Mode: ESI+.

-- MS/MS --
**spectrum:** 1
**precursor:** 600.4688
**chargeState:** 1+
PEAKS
87.0441; I=6 (C4H7O2+)
89.0598; I=100 (C4H9O2+)
101.0597; I=12 (C5H9O2+)
133.0861; I=70 (C6H13O3+)
177.1122; I=24 (C8H17O4+)
415.2542; I=24 (C18H39O10+)
447.3472; I=4
Interpretation: [M+NH4]+ of C30H62O10; probably Polidocanol, CCCCCCCCCCCCOCCOCCOCCOCCOCCOCCOCCOCCOCCO or a near isomer. Class: Organooxygen compounds. Estimated probability 0.86. It comes off at 647 s.
Candidates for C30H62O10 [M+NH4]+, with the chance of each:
- 0.86 Polidocanol, CCCCCCCCCCCCOCCOCCOCCOCCOCCOCCOCCOCCOCCO
- 0.14 something else

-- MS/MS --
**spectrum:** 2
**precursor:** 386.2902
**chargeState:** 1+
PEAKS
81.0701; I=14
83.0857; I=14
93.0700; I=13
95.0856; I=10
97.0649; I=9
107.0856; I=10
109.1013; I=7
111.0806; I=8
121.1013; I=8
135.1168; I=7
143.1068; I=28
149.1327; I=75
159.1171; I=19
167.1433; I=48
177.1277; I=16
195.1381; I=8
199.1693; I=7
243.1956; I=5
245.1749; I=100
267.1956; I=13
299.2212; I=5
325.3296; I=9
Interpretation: Ranked ion formulas (unconfirmed): C21H40NO5+ 0.83. Assuming C21H40NO5+: fragments: 299.2212 C17H31O4+, 267.1956 C16H27O3+, 245.1749 C13H25O4+, 243.1956 C14H27O3+, 199.1693 C12H23O2+, 195.1381 C12H19O2+, 177.1277 C12H17O+, 167.1433 C11H19O+, 159.1171 C12H15+, 149.1327 C11H17+, 143.1068 C8H15O2+, 135.1168 C10H15+, 121.1013 C9H13+, 111.0806 C7H11O+, 109.1013 C8H13+, 107.0856 C8H11+, 97.0649 C6H9O+, 95.0856 C7H11+, 93.0700 C7H9+, 83.0857 C6H11+, 81.0701 C6H9+. It comes off at 654 s.

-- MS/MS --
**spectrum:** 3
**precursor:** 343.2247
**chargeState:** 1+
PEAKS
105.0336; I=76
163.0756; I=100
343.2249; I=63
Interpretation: Ranked ion formulas (unconfirmed): C20H32NaO3+ 0.27. It comes off at 627 s.

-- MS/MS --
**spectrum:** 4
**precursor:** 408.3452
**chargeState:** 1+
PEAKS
85.0650; I=8 (C5H9O+)
89.0600; I=3
95.0853; I=3 (C7H11+)
99.0805; I=11 (C6H11O+)
101.0598; I=4 (C5H9O2+)
107.0491; I=5 (C7H7O+)
109.1013; I=3 (C8H13+)
120.0381; I=2
121.0644; I=3 (C8H9O+)
121.1008; I=2 (C9H13+)
123.0805; I=3 (C8H11O+)
129.0549; I=2 (C6H9O3+)
131.0856; I=2 (C10H11+)
133.1005; I=2 (C10H13+)
145.1025; I=3
168.0903; I=2
181.0859; I=4
221.1539; I=3
265.1798; I=10
295.2260; I=4 (C16H32NaO3+)
327.1962; I=4
408.3457; I=100 (C23H47NNaO3+ (precursor))
Interpretation: Likely formula C23H47NO3 ([M+Na]+, ion C23H47NNaO3+). Class: Fatty Acyls. This ion alone may not settle the call. Estimated probability 0.80. It comes off at 659 s.

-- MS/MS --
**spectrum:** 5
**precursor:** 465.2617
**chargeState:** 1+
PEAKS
81.0701; I=7 (C6H9+)
83.0857; I=17 (C6H11+)
95.0856; I=6 (C7H11+)
97.1013; I=14 (C7H13+)
98.9843; I=23 (H4O4P+)
111.1170; I=5 (C8H15+)
121.1013; I=8 (C9H13+)
135.1170; I=6 (C10H15+)
137.0000; I=5 (C3H6O4P+)
155.0105; I=54 (C3H8O5P+)
237.2215; I=8 (C16H29O+)
311.2577; I=100 (C19H35O3+)
447.2510; I=16 (C22H40O7P+)
Interpretation: Ion formula probably C22H42O8P+. Class: Glycerophospholipids. Estimated probability 0.81. It comes off at 635 s.

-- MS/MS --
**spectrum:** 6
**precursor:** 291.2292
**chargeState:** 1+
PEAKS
81.0702; I=9 (C6H9+)
85.0648; I=3 (C5H9O+)
93.0703; I=4 (C7H9+)
95.0856; I=13 (C7H11+)
105.0702; I=5 (C8H9+)
107.0856; I=9 (C8H11+)
109.1015; I=12 (C8H13+)
119.0857; I=9 (C9H11+)
121.1013; I=8 (C9H13+)
123.0806; I=10 (C8H11O+)
123.1165; I=5 (C9H15+)
133.1013; I=11 (C10H13+)
135.1167; I=4 (C10H15+)
145.1016; I=4
147.1168; I=4 (C11H15+)
149.1331; I=4 (C11H17+)
161.1325; I=4
163.1484; I=4 (C12H19+)
171.1174; I=3
189.1271; I=4
289.1216; I=3
291.2296; I=100 (C17H32NaO2+ (precursor))
Interpretation: Ion formula probably C17H32NaO2+. This ion alone may not settle the call. Estimated probability 0.73. It comes off at 632 s.

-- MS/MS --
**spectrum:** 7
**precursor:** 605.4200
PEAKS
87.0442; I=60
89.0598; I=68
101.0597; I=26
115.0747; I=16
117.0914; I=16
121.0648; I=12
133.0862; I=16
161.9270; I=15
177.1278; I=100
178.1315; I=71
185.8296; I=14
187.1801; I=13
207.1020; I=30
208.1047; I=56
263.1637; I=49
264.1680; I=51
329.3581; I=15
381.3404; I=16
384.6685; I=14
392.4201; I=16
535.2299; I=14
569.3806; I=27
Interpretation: Small ions: 133.0862 C6H13O3+, 121.0648 C8H9O+, 117.0914 C6H13O2+, 101.0597 C5H9O2+, 89.0598 C4H9O2+, 87.0442 C4H7O2+. Possible markers: 133.0862 (polyethylene glycol unit), 89.0598 (polyethylene glycol unit). It comes off at 647 s.

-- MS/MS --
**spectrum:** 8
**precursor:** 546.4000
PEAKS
85.1014; I=23 (C6H13+)
87.0443; I=11 (C4H7O2+)
89.0598; I=100
93.0700; I=6 (C7H9+)
121.0650; I=40 (C8H9O+)
131.0705; I=4 (C6H11O3+)
133.0860; I=76
135.0803; I=7 (C9H11O+)
147.0807; I=13 (C10H11O+)
149.0964; I=8 (C10H13O+)
163.1117; I=5 (C11H15O+)
165.0911; I=27 (C10H13O2+)
177.1126; I=22
209.1179; I=14 (C12H17O3+)
247.2061; I=26 (C17H27O+)
291.2317; I=46 (C19H31O2+)
335.2585; I=7
403.2332; I=24 (C20H35O8+)
447.3475; I=5 (C28H47O4+)
529.3738; I=25 (C29H53O8+)
Interpretation: [M+NH4]+ of C29H52O8; a weak lead is CCCCCCCCCc1ccc(OCCOCCOCCOCCOCCOCCOCCO)cc1 or something close to it. Class: Benzene and substituted derivatives. Estimated probability 0.52. It comes off at 642 s.
Candidates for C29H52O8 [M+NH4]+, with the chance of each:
- 0.22 CCCCCCCCCc1ccc(OCCOCCOCCOCCOCCOCCOCCO)cc1
- 0.18 CCCCCCC(C)(C)c1ccc(OCCOCCOCCOCCOCCOCCOCCO)cc1
- 0.60 something else

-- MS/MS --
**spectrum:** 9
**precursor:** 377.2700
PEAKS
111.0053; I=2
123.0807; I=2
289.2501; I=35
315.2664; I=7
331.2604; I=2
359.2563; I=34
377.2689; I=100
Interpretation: Ion formula probably C23H37O4+. This scan alone may not settle the call. It comes off at 623 s.

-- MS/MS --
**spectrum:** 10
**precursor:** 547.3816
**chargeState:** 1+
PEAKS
87.0437; I=15 (C4H7O2+)
89.0600; I=100 (C4H9O2+)
91.0542; I=20 (C7H7+)
93.0700; I=17 (C7H9+)
95.0857; I=17 (C7H11+)
97.0649; I=18 (C6H9O+)
101.0596; I=25 (C5H9O2+)
103.0754; I=24 (C5H11O2+)
115.0752; I=15 (C6H11O2+)
121.0651; I=18 (C8H9O+)
121.1017; I=17 (C9H13+)
123.0420; I=13
133.0864; I=20 (C6H13O3+)
135.1163; I=18 (C10H15+)
175.1326; I=14 (C9H19O3+)
216.9224; I=17
261.1470; I=14
280.1858; I=14
327.1064; I=14
447.3515; I=18
504.2928; I=15
530.3783; I=17
Interpretation: Likely formula C27H56O9 ([M+Na]+, ion C27H56NaO9+). Class: Organooxygen compounds. This ion alone may not settle the call. Estimated probability 0.88. It comes off at 638 s.

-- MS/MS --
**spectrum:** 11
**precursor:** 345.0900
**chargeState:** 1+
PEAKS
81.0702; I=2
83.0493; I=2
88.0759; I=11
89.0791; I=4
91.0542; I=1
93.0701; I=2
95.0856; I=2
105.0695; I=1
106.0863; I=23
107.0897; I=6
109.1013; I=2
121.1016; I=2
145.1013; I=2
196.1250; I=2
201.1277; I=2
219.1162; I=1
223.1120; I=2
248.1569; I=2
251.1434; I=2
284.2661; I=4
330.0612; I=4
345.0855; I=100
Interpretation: Ranked ion formulas (unconfirmed): C17H17N2O4S+ 0.22. Small ions: 145.1013 C11H13+, 121.1016 C9H13+, 109.1013 C8H13+, 106.0863 C4H12NO2+, 105.0695 C8H9+, 95.0856 C7H11+, 93.0701 C7H9+, 91.0542 C7H7+, 88.0759 C4H10NO+, 83.0493 C5H7O+, 81.0702 C6H9+. It comes off at 653 s.

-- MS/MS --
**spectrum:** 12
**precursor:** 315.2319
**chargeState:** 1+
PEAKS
81.0701; I=20 (C6H9+)
91.0543; I=22 (C7H7+)
93.0700; I=16 (C7H9+)
95.0856; I=15 (C7H11+)
105.0701; I=16 (C8H9+)
117.0699; I=55 (C9H9+)
119.0857; I=18 (C9H11+)
129.0699; I=13 (C10H9+)
131.0857; I=41 (C10H11+)
143.0856; I=14 (C11H11+)
145.1013; I=31 (C11H13+)
157.1014; I=12 (C12H13+)
159.1171; I=23 (C12H15+)
171.1170; I=15 (C13H15+)
173.1326; I=27 (C13H17+)
185.1326; I=13 (C14H17+)
187.1483; I=14 (C14H19+)
199.1484; I=16 (C15H19+)
241.1952; I=18 (C18H25+)
265.1950; I=22 (C20H25+)
283.2053; I=32 (C20H27O+)
315.2315; I=100 (C21H31O2+ (precursor))
Interpretation: A weak lead: FA 20:5;O methyl ester, C21H32O3, [M+H-H2O]+. Estimated probability 0.84. It comes off at 642 s.

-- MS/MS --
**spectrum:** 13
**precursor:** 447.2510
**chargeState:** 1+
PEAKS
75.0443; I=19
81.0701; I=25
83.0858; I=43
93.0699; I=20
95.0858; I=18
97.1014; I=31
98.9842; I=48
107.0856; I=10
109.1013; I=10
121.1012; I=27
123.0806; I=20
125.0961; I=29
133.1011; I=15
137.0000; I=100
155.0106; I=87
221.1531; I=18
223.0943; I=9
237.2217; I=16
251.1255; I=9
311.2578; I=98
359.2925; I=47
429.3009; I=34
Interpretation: Ranked ion formulas (unconfirmed): C22H40O7P+ 0.28. Small ions: 133.1011 C10H13+, 125.0961 C8H13O+, 123.0806 C8H11O+, 121.1012 C9H13+, 109.1013 C8H13+, 107.0856 C8H11+, 97.1014 C7H13+, 95.0858 C7H11+, 93.0699 C7H9+, 83.0858 C6H11+, 81.0701 C6H9+, 75.0443 C3H7O2+. It comes off at 637 s.

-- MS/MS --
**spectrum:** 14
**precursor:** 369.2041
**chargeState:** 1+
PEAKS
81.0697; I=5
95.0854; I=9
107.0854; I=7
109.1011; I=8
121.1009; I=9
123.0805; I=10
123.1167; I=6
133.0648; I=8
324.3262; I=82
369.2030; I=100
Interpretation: Ion formula C21H30NaO4+; adduct and structure open. This scan alone may not settle the call. It comes off at 635 s.

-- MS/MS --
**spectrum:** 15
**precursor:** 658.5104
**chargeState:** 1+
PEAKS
87.0443; I=7 (C4H7O2+)
89.0598; I=100 (C4H9O2+)
133.0861; I=74 (C6H13O3+)
177.1123; I=22 (C8H17O4+)
459.2805; I=17 (C20H43O11+)
Interpretation: Likely formula C33H68O11 ([M+NH4]+, ion C33H72NO11+). Class: Organooxygen compounds. Estimated probability 0.78. It comes off at 659 s.
Candidates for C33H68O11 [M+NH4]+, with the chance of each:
- 0.23 C13-Alcohol-10-ethoxylate, CCCCCCCCCCCCCOCCOCCOCCOCCOCCOCCOCCOCCOCCOCCO
- 0.20 CCCCCCCCCCCC(C)OCCOCCOCCOCCOCCOCCOCCOCCOCCOCCO
- 0.05 CC(C)CCCCCCCCCCOCCOCCOCCOCCOCCOCCOCCOCCOCCOCCO
- 0.52 something else

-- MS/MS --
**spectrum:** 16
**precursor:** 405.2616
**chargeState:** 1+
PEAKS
123.0806; I=6 (C8H11O+)
341.2094; I=100
369.2055; I=5
373.1783; I=8
373.2357; I=40 (C21H34NaO4+)
405.2613; I=94 (C22H38NaO5+ (precursor))
Interpretation: Likely formula C22H38O5 ([M+Na]+, ion C22H38NaO5+). Estimated probability 0.81. It comes off at 636 s.
Candidates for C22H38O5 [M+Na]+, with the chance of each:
- 0.15 CCCCCC(C=CC1C(OC)CC(O)C1CC=CCCCC(=O)O)OC
- 0.09 COC1(C=CCCCCCCO)CCCC1(CC=CCCCC(=O)O)OC
- 0.04 COC1CCC(CC=CCCCC(=O)O)(OC)C1C=CCCCCCCO
- 0.72 something else

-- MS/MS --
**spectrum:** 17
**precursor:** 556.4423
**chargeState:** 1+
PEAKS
87.0443; I=4 (C4H7O2+)
89.0598; I=100 (C4H9O2+)
133.0860; I=68 (C6H13O3+)
177.1124; I=23 (C8H17O4+)
283.1750; I=5 (C12H27O7+)
371.2282; I=35 (C16H35O9+)
Interpretation: [M+NH4]+ of C28H58O9; probably Octaethylene glycol monododecyl ether, CCCCCCCCCCCCOCCOCCOCCOCCOCCOCCOCCOCCO or a near isomer. Class: Organooxygen compounds. Estimated probability 0.74. It comes off at 648 s.
Candidates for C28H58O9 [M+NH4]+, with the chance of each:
- 0.74 Octaethylene glycol monododecyl ether, CCCCCCCCCCCCOCCOCCOCCOCCOCCOCCOCCOCCO
- 0.26 something else

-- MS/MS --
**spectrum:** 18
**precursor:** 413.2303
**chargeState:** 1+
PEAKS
83.0859; I=4 (C6H11+)
85.0649; I=4 (C5H9O+)
93.0704; I=4 (C7H9+)
95.0855; I=10 (C7H11+)
97.1014; I=3 (C7H13+)
105.0700; I=4 (C8H9+)
107.0856; I=6 (C8H11+)
109.1013; I=14 (C8H13+)
121.1013; I=6 (C9H13+)
123.0808; I=5 (C8H11O+)
123.1171; I=10 (C9H15+)
133.1013; I=4 (C10H13+)
139.0754; I=4 (C8H11O2+)
143.0852; I=3 (C11H11+)
157.1013; I=3 (C12H13+)
273.1088; I=11 (C14H18NaO4+)
289.1043; I=15 (C14H18NaO5+)
304.1262; I=5
372.1653; I=19
377.2252; I=4
381.2041; I=59 (C22H30NaO4+)
413.2298; I=100 (C23H34NaO5+ (precursor))
Interpretation: Ion formula probably C23H34NaO5+. Estimated probability 0.84. It comes off at 643 s.

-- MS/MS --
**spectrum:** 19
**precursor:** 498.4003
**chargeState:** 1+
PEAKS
85.1016; I=22 (C6H13+)
87.0445; I=6 (C4H7O2+)
89.0599; I=100 (C4H9O2+)
90.9767; I=23
95.0861; I=5 (C7H11+)
97.1013; I=5 (C7H13+)
99.1172; I=5 (C7H15+)
101.0598; I=56 (C5H9O2+)
103.0756; I=5 (C5H11O2+)
109.1013; I=5 (C8H13+)
117.0911; I=6 (C6H13O2+)
123.0812; I=4 (C8H11O+)
133.0862; I=68 (C6H13O3+)
147.1167; I=5 (C11H15+)
158.9641; I=25
177.1123; I=15 (C8H17O4+)
226.9527; I=22
283.1748; I=4 (C12H27O7+)
327.2019; I=15 (C14H31O8+)
447.3467; I=4
481.3748; I=13 (C25H53O8+)
Interpretation: [M+NH4]+ of C25H52O8; a weak lead is CCCCCCCCCCCOCCOCCOCCOCCOCCOCCOCCO or something close to it. Class: Organooxygen compounds. Estimated probability 0.65. It comes off at 638 s.
Candidates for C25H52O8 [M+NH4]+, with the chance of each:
- 0.65 CCCCCCCCCCCOCCOCCOCCOCCOCCOCCOCCO
- 0.35 something else

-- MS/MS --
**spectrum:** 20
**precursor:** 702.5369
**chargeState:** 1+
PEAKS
87.0443; I=11 (C4H7O2+)
89.0599; I=100 (C4H9O2+)
101.0599; I=5 (C5H9O2+)
131.0705; I=4 (C6H11O3+)
133.0860; I=70 (C6H13O3+)
177.1124; I=20 (C8H17O4+)
503.3071; I=13 (C22H47O12+)
Interpretation: Ion formula probably C35H76NO12+. Estimated probability 0.58. It comes off at 658 s.
Candidates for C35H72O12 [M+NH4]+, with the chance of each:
- 0.41 CCCCCCCCCCCCCOCCOCCOCCOCCOCCOCCOCCOCCOCCOCCOCCO
- 0.59 something else

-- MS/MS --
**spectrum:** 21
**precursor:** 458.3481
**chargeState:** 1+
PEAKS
85.1014; I=25 (C6H13+)
89.0598; I=84
93.0699; I=8 (C7H9+)
121.0650; I=73 (C8H9O+)
133.0861; I=73
147.0807; I=8 (C10H11O+)
165.0913; I=58 (C10H13O2+)
177.1128; I=14
209.1175; I=24 (C12H17O3+)
227.1280; I=7 (C12H19O4+)
247.2056; I=19 (C17H27O+)
291.2310; I=26
315.1804; I=100 (C16H27O6+)
441.3216; I=28 (C25H45O6+)
447.3485; I=7
Interpretation: [M+NH4]+ of C25H44O6; a weak lead is CCCCCCCCCc1ccc(OCCOCCOCCOCCOCCO)cc1 or something close to it. Class: Benzene and substituted derivatives. Estimated probability 0.51. It comes off at 643 s.
Candidates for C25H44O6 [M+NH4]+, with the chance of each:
- 0.28 CCCCCCC(C)(C)c1ccc(OCCOCCOCCOCCOCCO)cc1
- 0.14 CCCCCCCCCc1ccc(OCCOCCOCCOCCOCCO)cc1
- 0.58 something else

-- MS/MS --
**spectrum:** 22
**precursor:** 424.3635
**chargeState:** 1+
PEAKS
85.1014; I=8 (C6H13+)
89.0599; I=100
111.1165; I=4 (C8H15+)
115.0752; I=4 (C6H11O2+)
119.0850; I=5 (C9H11+)
133.0860; I=55
177.1125; I=7
239.1492; I=21 (C10H23O6+)
407.3377; I=40 (C22H47O6+)
Interpretation: [M+NH4]+ of C22H46O6; probably Laureth-5, CCCCCCCCCCCCOCCOCCOCCOCCOCCO or a near isomer. Class: Organooxygen compounds. Estimated probability 0.80. It comes off at 655 s.
Candidates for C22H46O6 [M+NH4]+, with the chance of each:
- 0.80 Laureth-5, CCCCCCCCCCCCOCCOCCOCCOCCOCCO
- 0.20 something else

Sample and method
Source: Pseudo-nitzschia galaxiae
MS platform: Q-Exactive
Extract: filtered (DOM)
Material: culture dissolved organic matter
Title: Pseudonitzschia Metabolomes
Keywords: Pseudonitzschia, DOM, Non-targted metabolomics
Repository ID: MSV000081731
